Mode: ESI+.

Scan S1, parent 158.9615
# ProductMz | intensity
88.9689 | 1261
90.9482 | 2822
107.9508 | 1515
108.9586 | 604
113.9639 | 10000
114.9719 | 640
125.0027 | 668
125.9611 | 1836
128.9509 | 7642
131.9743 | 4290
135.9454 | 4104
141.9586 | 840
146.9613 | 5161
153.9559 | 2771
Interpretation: Likely inorganic or metal-containing ion. RT = 8.2 min

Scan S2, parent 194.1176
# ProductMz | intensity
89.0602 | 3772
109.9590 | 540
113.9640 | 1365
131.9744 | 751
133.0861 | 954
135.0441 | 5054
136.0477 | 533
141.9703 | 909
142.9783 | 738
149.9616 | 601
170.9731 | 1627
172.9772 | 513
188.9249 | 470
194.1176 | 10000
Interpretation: Ion formula probably C11H16NO2+. RT = 8.2 min.
Peak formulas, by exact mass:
135.0441 C8H7O2+ loss of C3H9N
194.1176 C11H16NO2+ precursor
Ranked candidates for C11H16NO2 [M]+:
(4-carboxyphenyl)methyl-trimethylazanium, C[N+](C)(C)Cc1ccc(C(=O)O)cc1 0.24
other 0.76

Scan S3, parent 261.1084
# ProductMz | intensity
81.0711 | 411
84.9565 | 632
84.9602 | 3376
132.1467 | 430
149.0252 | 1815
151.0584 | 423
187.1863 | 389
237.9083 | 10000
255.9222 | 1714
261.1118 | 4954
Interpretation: Likely inorganic or metal-containing ion. RT = 8.2 min

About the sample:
Source: Homo sapiens
MS platform: Q Exactive
Preparation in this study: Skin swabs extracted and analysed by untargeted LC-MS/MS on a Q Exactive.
Sample: material: skin swab
Study: MS Person Group 2
